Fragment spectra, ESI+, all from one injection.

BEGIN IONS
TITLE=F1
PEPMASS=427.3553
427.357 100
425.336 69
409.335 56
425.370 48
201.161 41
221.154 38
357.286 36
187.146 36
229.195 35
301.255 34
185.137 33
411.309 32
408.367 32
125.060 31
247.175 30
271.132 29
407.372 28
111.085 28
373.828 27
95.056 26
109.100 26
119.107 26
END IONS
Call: Best ion formula, uncertain: C29H47O2+. A better scan would help confirm this. Much of the strong signal is not assigned to this ion. It comes off at 8.1 min.

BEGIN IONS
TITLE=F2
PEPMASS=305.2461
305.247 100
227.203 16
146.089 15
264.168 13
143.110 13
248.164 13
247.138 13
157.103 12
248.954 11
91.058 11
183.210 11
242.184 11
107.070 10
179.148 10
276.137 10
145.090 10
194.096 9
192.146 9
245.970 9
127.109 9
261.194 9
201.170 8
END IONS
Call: The ion is C18H34NaO2+. Another ion of the same compound would help confirm this. It comes off at 7.9 min.

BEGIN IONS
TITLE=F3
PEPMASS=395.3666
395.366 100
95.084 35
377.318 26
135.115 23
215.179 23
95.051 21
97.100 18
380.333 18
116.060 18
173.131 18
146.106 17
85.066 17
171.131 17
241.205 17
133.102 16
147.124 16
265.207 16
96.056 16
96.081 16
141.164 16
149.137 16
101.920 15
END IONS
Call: Best ion formula, uncertain: C29H47+. A better scan would help confirm this. Much of the strong signal is not assigned to this ion. It comes off at 8.1 min.

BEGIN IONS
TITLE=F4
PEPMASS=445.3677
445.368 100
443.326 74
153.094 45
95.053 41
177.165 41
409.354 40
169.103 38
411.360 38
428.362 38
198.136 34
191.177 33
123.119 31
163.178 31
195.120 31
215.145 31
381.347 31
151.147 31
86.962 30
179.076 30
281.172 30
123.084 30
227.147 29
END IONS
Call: Best ion formula, uncertain: C29H49O3+. Much of the strong signal is not assigned to this ion. It comes off at 8.0 min.

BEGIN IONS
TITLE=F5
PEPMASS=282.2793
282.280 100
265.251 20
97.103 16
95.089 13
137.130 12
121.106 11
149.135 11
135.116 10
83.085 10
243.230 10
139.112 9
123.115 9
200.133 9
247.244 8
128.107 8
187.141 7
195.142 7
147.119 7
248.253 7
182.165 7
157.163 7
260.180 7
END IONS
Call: Tentatively the lipid FA 18:1 amide (C18H35NO, [M+H]+). It comes off at 7.3 min.

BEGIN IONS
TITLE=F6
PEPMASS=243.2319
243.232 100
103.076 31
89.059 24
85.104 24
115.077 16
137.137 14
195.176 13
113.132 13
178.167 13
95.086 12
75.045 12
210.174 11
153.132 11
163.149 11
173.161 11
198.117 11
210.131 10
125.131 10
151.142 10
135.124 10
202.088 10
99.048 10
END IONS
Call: Best ion formula, uncertain: C15H31O2+. It comes off at 7.4 min.

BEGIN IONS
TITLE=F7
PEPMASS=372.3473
106.086 100 C4H12NO2+
372.348 95 C22H46NO3+ precursor
311.294 44 C20H39O2+ (C2H7NO lost)
88.075 27 C4H10NO+
354.333 19
268.265 14 C17H34NO+ (C5H12O2 lost)
89.075 14
187.100 13
325.324 13
149.071 12
262.117 12
123.117 12 C9H15+
198.123 12
361.707 11
113.132 10 C8H17+
264.281 10
96.091 9
311.156 9
112.077 9 C6H10NO+
185.026 9
277.312 9
355.368 9
END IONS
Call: [M+H]+ of C22H45NO3; a weak lead is N,N-bis(2-hydroxyethyl)octadecanamide, CCCCCCCCCCCCCCCCCC(=O)N(CCO)CCO or something close to it. It comes off at 7.4 min.
Structure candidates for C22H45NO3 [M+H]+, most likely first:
- N,N-bis(2-hydroxyethyl)octadecanamide, CCCCCCCCCCCCCCCCCC(=O)N(CCO)CCO, p=51%
- other, p=49%

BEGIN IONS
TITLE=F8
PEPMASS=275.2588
257.248 100 C16H33O2+ (H2O lost)
258.243 29
172.095 14
82.073 13
81.071 13 C6H9+ (C10H26O3 lost)
123.117 12 C9H15+ (C7H20O3 lost)
143.110 12
125.097 12 C8H13O+ (C8H22O2 lost)
257.186 11
246.135 10
95.088 10
241.145 10
258.035 10
191.141 9
101.059 9 C5H9O2+ (C11H26O lost)
103.074 8 C5H11O2+ (C11H24O lost)
110.101 8
89.056 8
139.111 8 C9H15O+ (C7H20O2 lost)
188.097 8
275.260 8 C16H35O3+ precursor
145.143 7
END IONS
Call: Best ion formula, uncertain: C16H35O3+. It comes off at 7.8 min.

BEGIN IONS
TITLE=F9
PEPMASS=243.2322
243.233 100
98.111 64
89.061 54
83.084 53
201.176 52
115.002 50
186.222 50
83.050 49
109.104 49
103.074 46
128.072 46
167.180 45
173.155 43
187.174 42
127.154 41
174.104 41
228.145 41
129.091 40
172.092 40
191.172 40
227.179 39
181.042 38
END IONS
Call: Best ion formula, uncertain: C15H31O2+. Much of the strong signal is not assigned to this ion. It comes off at 7.4 min.

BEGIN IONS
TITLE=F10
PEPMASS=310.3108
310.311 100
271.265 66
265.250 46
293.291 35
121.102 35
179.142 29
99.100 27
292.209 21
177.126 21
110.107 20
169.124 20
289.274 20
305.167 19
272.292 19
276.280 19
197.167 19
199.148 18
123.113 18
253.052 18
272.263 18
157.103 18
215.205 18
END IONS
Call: Best ion formula, uncertain: C20H40NO+. A better scan would help confirm this. Much of the strong signal is not assigned to this ion. It comes off at 8.0 min.

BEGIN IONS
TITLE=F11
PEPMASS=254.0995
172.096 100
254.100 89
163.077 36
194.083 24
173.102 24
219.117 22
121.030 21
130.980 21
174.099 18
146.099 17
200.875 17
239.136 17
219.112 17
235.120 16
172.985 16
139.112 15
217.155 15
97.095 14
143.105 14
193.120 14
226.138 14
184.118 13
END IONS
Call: Best ion formula, uncertain: C10H17NNaO5+. A better scan would help confirm this. It comes off at 8.1 min.

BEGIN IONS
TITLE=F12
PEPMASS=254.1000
254.099 100 C10H17NNaO5+ precursor
172.099 89 C8H14NO3+ (C2H3NaO2 lost)
173.100 30
87.043 27 C4H7O2+ (C6H10NNaO3 lost)
133.169 20
123.084 20
194.077 18
219.131 16
214.116 15
123.115 15
163.072 14 C8H12NaO2+ (C2H5NO3 lost)
238.123 14
111.077 13 C5H12NaO+ (C5H5NO4 lost)
101.059 13 C5H9O2+ (C5H8NNaO3 lost)
105.033 12
252.158 11
208.816 10
239.127 9
END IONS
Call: Ion C10H17NNaO5+, likely [M+Na]+ of C10H17NO5; structure open. A better scan would help confirm this. It comes off at 8.1 min.
Structure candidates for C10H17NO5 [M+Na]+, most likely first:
- 2-[acetyl(2-acetyloxyethyl)amino]ethyl acetate, CC(=O)OCCN(CCOC(C)=O)C(C)=O, p=34%
- (2-acetamido-3-acetyloxybutyl) acetate, CC(=O)NC(COC(C)=O)C(C)OC(C)=O, p=3%
- other, p=63%

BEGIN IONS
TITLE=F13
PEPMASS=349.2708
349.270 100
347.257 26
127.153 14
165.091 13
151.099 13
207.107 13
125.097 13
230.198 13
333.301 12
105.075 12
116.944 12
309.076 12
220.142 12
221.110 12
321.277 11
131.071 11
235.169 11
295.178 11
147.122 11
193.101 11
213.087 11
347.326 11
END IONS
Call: Best ion formula, uncertain: C20H38NaO3+. Another ion of the same compound would help confirm this. It comes off at 7.3 min.

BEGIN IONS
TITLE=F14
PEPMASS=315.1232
149.059 100 C9H9O2+ (C9H10O3 lost)
150.063 19
111.118 13
105.034 13 C7H5O+
149.091 9
83.093 9
121.102 8 C9H13+ (C9H6O5 lost)
151.075 8 C9H11O2+ (C9H8O3 lost)
163.151 8
279.209 8
313.362 8
85.064 8 C5H9O+
270.232 8
261.753 7
96.091 7
231.098 7
142.132 7
223.104 7
229.192 7
295.205 7
121.028 7 C7H5O2+ (C11H14O3 lost)
140.866 7
END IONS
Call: [M+H]+ of C18H18O5; a weak lead is Diethylene glycol dibenzoate, O=C(OCCOCCOC(=O)c1ccccc1)c1ccccc1 or something close to it. It comes off at 7.5 min.
Structure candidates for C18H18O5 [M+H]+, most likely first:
- Diethylene glycol dibenzoate, O=C(OCCOCCOC(=O)c1ccccc1)c1ccccc1, p=43%
- other, p=57%

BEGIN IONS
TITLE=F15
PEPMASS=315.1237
149.060 100 C9H9O2+ (C9H10O3 lost)
105.031 19
280.276 12
256.260 11
255.234 11
111.119 10
313.371 10
156.095 9
130.139 9
266.140 9
107.086 8 C8H11+
311.201 8
253.267 8
149.123 8
150.066 8
169.129 8
289.727 8
272.315 8
127.156 8
155.063 8
85.102 8 C6H13+
185.085 7
END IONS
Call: [M+H]+ of C18H18O5; a weak lead is Diethylene glycol dibenzoate, O=C(OCCOCCOC(=O)c1ccccc1)c1ccccc1 or something close to it. It comes off at 7.3 min.
Structure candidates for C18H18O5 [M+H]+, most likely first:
- Diethylene glycol dibenzoate, O=C(OCCOCCOC(=O)c1ccccc1)c1ccccc1, p=43%
- other, p=57%

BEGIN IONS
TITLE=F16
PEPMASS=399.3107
97.064 100 C6H9O+
125.060 82 C7H9O2+
143.070 79 C7H11O3+
239.237 52 C16H31O+ (C7H12O4 lost)
399.310 47 C23H43O5+ precursor
381.300 26 C23H41O4+ (H2O lost)
114.093 23
115.075 20 C6H11O2+
382.308 17
381.340 15
161.080 15 C7H13O4+
95.086 14 C7H11+
121.105 13
81.068 13
123.120 13
267.268 13 C18H35O+ (C5H8O4 lost)
296.290 12
97.102 12 C7H13+
240.243 11
382.364 10
109.100 9 C8H13+
107.084 9 C8H11+
END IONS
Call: Ion C23H43O5+, likely [M+H]+ of C23H42O5; structure open. It comes off at 7.9 min.

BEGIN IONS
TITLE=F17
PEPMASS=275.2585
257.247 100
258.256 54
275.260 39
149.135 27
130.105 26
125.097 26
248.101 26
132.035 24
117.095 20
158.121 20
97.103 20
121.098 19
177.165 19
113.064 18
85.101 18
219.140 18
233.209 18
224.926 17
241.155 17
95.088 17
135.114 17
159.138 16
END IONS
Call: Best ion formula, uncertain: C16H35O3+. It comes off at 7.8 min.

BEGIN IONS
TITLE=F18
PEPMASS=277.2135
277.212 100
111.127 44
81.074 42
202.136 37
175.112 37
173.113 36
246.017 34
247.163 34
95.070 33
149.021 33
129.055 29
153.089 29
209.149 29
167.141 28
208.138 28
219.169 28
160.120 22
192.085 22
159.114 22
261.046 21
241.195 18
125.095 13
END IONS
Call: Best ion formula, uncertain: C16H30NaO2+. Another ion of the same compound would help confirm this. Much of the strong signal is not assigned to this ion. It comes off at 7.5 min.

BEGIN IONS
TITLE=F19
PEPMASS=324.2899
283.263 100 C18H35O2+ (C2H3N lost)
247.243 94 C18H31+ (C2H7NO2 lost)
284.294 94
265.255 86 C18H33O+ (C2H5NO lost)
85.099 50
284.268 43
95.085 39 C7H11+
157.123 36 C9H17O2+ (C11H21N lost)
181.159 34 C12H21O+ (C8H17NO lost)
191.181 32 C14H23+ (C6H15NO2 lost)
139.114 32
266.253 32
135.118 30 C10H15+ (C10H23NO2 lost)
97.066 27 C6H9O+
167.144 27 C11H19O+ (C9H19NO lost)
199.171 26 C12H23O2+ (C8H15N lost)
97.100 25 C7H13+
153.126 25
109.101 24 C8H13+
171.135 24
285.268 24
163.151 23
END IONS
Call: Best ion formula, uncertain: C20H38NO2+. It comes off at 8.0 min.

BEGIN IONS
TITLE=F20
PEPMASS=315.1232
149.060 100 C9H9O2+ (C9H10O3 lost)
105.035 23 C7H5O+
279.232 9
90.012 9
111.115 9
135.117 9 C10H15+ (C8H4O5 lost)
149.096 8 C10H13O+ (C8H6O4 lost)
295.260 8
255.240 8
293.704 8
121.101 8 C9H13+ (C9H6O5 lost)
238.041 7
252.161 7
83.084 7 C6H11+
151.113 7 C10H15O+ (C8H4O4 lost)
153.130 7
97.099 7
162.139 7
313.271 7
127.073 7
159.130 7
125.095 7 C8H13O+ (C10H6O4 lost)
END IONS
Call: [M+H]+ of C18H18O5; best candidate, uncertain: Diethylene glycol dibenzoate, O=C(OCCOCCOC(=O)c1ccccc1)c1ccccc1. It comes off at 7.4 min.
Structure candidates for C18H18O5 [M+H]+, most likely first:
- Diethylene glycol dibenzoate, O=C(OCCOCCOC(=O)c1ccccc1)c1ccccc1, p=63%
- other, p=37%

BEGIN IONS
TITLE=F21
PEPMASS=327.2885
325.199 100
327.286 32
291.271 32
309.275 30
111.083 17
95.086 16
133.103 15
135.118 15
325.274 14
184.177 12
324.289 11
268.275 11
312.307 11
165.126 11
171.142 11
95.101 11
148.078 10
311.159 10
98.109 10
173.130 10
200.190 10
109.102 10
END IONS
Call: Best ion formula, uncertain: C20H39O3+. A better scan would help confirm this. It comes off at 7.4 min.

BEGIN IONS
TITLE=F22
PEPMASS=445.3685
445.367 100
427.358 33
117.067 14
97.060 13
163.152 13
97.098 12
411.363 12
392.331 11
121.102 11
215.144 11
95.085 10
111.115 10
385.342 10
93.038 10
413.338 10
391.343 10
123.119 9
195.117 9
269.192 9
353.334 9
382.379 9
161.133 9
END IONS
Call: Best ion formula, uncertain: C29H49O3+. It comes off at 8.1 min.

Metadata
Sample origin: Homo sapiens
Mass spectrometer: maXis (Bruker Daltonics maXis series)
Preparation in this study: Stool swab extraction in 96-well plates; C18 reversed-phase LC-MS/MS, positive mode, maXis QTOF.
Material: human stool
Project: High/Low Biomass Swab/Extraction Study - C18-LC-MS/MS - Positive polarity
